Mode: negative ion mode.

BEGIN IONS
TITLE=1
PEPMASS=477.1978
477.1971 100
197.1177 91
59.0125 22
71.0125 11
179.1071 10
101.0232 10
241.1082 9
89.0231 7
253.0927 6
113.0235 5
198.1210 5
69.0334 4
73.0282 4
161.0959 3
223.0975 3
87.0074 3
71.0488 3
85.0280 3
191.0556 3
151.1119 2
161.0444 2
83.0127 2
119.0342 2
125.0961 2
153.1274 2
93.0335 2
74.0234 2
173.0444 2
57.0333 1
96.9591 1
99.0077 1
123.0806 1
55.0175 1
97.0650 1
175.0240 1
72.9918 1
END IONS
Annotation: Ion formula probably C21H33O12-. This spectrum alone may not be enough to confirm it. Collision energy 27.5.
Fragment ions: 179.1071: C11H15O2- | 197.1177: C11H17O3- | 241.1082: C12H17O5- | 253.0927: C9H17O8- | 477.1971: C21H33O12- (precursor)
Candidates for C19H30O10 [M+CH3COO]-, with the chance of each: COc1cc(CCCO)ccc1OC(CO)COC1OC(CO)C(O)C(O)C1O (0.33) | other (0.67)

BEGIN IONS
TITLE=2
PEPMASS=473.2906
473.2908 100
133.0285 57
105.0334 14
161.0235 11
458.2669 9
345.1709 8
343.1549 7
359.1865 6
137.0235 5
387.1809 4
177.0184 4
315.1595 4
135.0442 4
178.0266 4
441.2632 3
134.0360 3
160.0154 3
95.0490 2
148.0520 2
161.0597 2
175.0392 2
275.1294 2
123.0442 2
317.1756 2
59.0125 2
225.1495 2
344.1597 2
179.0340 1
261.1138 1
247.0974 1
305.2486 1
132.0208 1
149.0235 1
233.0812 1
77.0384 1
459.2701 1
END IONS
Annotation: Ion formula C28H41O6-; adduct and structure open. Collision energy 27.5.

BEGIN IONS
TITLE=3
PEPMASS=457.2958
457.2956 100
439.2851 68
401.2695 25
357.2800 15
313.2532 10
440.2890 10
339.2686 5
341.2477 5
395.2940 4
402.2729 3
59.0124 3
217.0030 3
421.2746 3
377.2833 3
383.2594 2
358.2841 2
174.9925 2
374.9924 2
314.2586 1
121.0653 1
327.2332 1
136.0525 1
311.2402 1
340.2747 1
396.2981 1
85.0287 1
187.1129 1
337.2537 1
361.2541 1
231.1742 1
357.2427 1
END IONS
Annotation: Likely formula C28H42O5 ([M-H]-, ion C28H41O5-). Collision energy 27.5.
Fragment ions: 313.2532: C22H33O- | 357.2800: C24H37O2- | 401.2695: C25H37O4- (loss of C3H4O) | 421.2746: C28H37O3- (loss of 2 H2O) | 439.2851: C28H39O4- (loss of H2O) | 457.2956: C28H41O5- (precursor)

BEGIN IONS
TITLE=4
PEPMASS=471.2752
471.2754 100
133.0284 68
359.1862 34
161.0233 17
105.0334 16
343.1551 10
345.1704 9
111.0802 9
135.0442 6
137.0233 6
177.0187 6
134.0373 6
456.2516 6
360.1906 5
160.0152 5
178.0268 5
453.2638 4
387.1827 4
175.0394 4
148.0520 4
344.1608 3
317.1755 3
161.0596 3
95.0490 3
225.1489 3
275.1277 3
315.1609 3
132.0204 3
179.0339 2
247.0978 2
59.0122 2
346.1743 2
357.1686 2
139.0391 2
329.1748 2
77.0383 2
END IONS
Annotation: Likely formula C28H40O6 ([M-H]-, ion C28H39O6-). Collision energy 27.5.

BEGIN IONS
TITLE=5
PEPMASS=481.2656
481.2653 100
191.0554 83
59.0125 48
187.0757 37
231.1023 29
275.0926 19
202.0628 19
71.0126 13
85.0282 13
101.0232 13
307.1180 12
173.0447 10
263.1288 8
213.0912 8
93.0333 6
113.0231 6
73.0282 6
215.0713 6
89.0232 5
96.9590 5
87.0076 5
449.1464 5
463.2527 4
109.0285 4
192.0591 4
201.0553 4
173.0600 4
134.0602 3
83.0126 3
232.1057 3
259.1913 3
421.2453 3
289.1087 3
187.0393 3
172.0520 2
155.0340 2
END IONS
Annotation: Ion formula probably C22H41O11-. Collision energy 27.5.
Fragment ions: 173.0600: C11H9O2- | 187.0757: C12H11O2- | 191.0554: C7H11O6- | 201.0553: C12H9O3- | 202.0628: C12H10O3-• | 215.0713: C13H11O3- | 231.1023: C14H15O3- | 263.1288: C15H19O4- | 481.2653: C22H41O11- (precursor)

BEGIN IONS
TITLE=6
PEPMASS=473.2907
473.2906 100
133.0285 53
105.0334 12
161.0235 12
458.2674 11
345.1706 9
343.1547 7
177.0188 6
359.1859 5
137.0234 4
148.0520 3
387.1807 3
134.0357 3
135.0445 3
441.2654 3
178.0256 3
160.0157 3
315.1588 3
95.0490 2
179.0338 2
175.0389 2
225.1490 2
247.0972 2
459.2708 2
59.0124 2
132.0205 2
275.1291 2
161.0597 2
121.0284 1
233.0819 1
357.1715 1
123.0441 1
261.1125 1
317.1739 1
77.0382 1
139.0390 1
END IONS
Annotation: Ion formula C28H41O6-; adduct and structure open. Collision energy 27.5.

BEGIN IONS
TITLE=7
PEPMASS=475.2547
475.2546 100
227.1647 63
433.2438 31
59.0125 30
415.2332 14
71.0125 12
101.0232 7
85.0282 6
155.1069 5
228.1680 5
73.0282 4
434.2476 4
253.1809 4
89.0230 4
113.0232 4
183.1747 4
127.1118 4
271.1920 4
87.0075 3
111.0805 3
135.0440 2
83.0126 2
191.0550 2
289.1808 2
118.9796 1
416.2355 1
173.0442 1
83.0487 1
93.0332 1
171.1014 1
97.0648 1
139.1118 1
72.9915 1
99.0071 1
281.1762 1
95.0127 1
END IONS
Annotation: Ion formula probably C23H39O10-. This spectrum alone may not be enough to confirm it. Collision energy 27.5.
Fragment ions: 183.1747: C12H23O- | 227.1647: C13H23O3- | 253.1809: C15H25O3- | 271.1920: C15H27O4- | 415.2332: C21H35O8- (loss of C2H4O2) | 433.2438: C21H37O9- (loss of C2H2O) | 475.2546: C23H39O10- (precursor)

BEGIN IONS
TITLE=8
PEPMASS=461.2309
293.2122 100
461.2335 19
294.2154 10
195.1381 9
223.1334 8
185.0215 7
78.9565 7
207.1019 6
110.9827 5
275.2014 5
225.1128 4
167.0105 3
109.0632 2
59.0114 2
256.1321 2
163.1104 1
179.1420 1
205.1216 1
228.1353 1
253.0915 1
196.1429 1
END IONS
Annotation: Likely formula C22H39O8P ([M-H]-, ion C22H38O8P-). Likely class: Glycerophospholipids. Collision energy 27.5.
Fragment ions: 185.0215: C4H10O6P- | 207.1019: C12H15O3- | 223.1334: C13H19O3- | 275.2014: C18H27O2- | 293.2122: C18H29O3- | 461.2335: C22H38O8P- (precursor)
Candidates for C22H39O8P [M-H]-, with the chance of each: CCC=CCC1OC1CC=CCCCCCCCC(=O)OCC(O)COP(=O)(O)OC (in silico) (0.15) | CCCCCC(=O)C=CC=CCCCCCCCC(=O)OCC(O)COP(=O)(O)OC (in silico) (0.07) | other (0.78)

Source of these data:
Source given for the study: Vachellia farnesiana
MS platform: Q Exactive
Title: Reference metabolome of Vachellia farnesiana, several tissues, redundant spectra removed
